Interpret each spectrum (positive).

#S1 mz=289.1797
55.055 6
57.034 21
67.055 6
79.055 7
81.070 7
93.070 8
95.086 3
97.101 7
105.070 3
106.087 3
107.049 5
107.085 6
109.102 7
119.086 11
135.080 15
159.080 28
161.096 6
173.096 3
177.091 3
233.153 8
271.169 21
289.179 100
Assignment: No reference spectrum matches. No formula scored well. Low-mass fragments fit 159.080 C11H11O+, 135.080 C9H11O+, 119.086 C9H11+, 109.102 C8H13+, 107.085 C8H11+, 107.049 C7H7O+, 105.070 C8H9+, 97.101 C7H13+, 95.086 C7H11+, 93.070 C7H9+, 81.070 C6H9+, 79.055 C6H7+. tR 4.3 min.

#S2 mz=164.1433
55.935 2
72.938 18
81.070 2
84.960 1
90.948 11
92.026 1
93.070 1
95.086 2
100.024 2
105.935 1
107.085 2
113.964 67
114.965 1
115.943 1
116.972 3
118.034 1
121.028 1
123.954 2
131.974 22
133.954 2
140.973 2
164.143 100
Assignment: Likely inorganic or metal-containing ion. Confidence 0.80. tR 4.2 min.

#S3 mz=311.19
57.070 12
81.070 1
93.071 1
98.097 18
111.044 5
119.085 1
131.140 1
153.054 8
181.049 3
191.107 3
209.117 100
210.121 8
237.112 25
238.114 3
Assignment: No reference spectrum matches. No formula scored well. Low-mass fragments fit 98.097 C6H12N+, 57.070 C4H9+. tR 4.5 min.

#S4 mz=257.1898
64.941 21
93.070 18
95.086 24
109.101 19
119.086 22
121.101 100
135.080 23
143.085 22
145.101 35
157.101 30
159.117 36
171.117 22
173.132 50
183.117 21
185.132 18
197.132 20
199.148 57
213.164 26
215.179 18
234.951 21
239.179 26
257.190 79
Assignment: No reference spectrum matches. No formula scored well. Low-mass fragments fit 171.117 C13H15+, 159.117 C12H15+, 157.101 C12H13+, 145.101 C11H13+, 143.085 C11H11+, 135.080 C9H11O+, 119.086 C9H11+, 109.101 C8H13+, 95.086 C7H11+, 93.070 C7H9+. tR 4.4 min.

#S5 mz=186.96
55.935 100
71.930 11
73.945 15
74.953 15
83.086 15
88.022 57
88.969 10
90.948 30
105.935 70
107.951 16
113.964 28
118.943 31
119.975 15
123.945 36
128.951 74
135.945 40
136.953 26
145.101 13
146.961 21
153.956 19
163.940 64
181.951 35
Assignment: Likely inorganic or metal-containing ion. Confidence 0.80. tR 4.4 min.

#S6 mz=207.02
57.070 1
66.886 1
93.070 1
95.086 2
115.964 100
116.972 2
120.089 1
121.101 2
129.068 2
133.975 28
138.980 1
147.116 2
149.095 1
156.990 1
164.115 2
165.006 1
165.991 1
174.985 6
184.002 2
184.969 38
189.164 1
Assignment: Likely inorganic or metal-containing ion. Confidence 0.80. tR 4.5 min.

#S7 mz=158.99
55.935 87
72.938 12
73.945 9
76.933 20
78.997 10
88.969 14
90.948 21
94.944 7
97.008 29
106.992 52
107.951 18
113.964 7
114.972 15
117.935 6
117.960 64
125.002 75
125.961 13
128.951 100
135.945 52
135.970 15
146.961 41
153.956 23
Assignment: Likely inorganic or metal-containing ion. Confidence 0.80. tR 4.4 min.

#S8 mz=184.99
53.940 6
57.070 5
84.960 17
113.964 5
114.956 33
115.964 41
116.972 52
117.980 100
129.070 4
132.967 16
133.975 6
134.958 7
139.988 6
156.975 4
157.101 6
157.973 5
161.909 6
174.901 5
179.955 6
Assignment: Likely inorganic or metal-containing ion. Confidence 0.80. tR 4.4 min.

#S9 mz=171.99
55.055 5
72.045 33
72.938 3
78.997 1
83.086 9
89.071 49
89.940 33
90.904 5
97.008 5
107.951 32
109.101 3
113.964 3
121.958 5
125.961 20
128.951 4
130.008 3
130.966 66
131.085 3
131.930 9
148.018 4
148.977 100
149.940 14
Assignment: Likely inorganic or metal-containing ion. Confidence 0.80. tR 4.3 min.

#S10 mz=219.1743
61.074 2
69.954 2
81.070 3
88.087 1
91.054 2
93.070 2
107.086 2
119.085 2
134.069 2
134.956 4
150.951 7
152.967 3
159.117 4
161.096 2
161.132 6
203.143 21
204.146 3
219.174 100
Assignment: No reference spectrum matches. No formula scored well. Low-mass fragments fit 161.132 C12H17+, 159.117 C12H15+, 119.085 C9H11+, 107.086 C8H11+, 93.070 C7H9+, 91.054 C7H7+, 81.070 C6H9+. tR 4.5 min.

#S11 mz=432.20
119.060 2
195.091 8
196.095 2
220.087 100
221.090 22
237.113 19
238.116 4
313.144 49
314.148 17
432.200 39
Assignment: Tentatively 2-N,2-N,4-N,6-N-tetraphenyl-1,3,5-triazine-2,4,6-triamine, c1ccc(Nc2nc(Nc3ccccc3)nc(N(c3ccccc3)c3ccccc3)n2)cc1 (C27H22N6, [M+H]+). What was isolated is the M+1 isotope of that ion. Confidence 0.54. tR 4.3 min.

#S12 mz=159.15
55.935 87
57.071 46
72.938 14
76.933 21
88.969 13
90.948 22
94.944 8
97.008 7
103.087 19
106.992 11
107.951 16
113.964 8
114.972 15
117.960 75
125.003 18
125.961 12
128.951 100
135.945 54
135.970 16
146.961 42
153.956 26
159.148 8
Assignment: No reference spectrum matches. No formula scored well. Low-mass fragments fit 103.087 C4H11N2O+. tR 4.5 min.

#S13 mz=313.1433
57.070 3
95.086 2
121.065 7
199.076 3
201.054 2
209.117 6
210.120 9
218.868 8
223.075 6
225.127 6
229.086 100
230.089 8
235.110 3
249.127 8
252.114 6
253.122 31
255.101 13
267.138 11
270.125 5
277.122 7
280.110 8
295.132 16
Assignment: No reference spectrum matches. No formula scored well. Low-mass fragments fit 121.065 C8H9O+. tR 4.5 min.

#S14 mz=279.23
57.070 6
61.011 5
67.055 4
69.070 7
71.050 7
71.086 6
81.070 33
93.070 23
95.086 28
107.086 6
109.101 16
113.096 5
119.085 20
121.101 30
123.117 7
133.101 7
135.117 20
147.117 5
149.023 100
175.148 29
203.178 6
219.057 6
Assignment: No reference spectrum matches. No formula scored well. Low-mass fragments fit 135.117 C10H15+, 133.101 C10H13+, 123.117 C9H15+, 119.085 C9H11+, 71.050 C4H7O+, 69.070 C5H9+, 57.070 C4H9+. tR 4.5 min.

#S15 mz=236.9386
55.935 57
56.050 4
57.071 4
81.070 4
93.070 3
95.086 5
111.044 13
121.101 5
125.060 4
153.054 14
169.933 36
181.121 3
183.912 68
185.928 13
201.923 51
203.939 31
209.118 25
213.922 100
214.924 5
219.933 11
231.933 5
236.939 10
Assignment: Likely inorganic or metal-containing ion. Confidence 0.80. tR 4.5 min.

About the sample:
Sample origin: Euphorbiaceae
Instrument: Q-Exactive Plus
Preparation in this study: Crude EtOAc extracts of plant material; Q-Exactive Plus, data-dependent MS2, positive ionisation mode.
Method: Q-Exactive Plus, ddMS2, positive mode
Material: plant crude extract
Extract: ethyl acetate
Setting: New Caledonia
Study: New Caledonian Euphorbiaceae part1
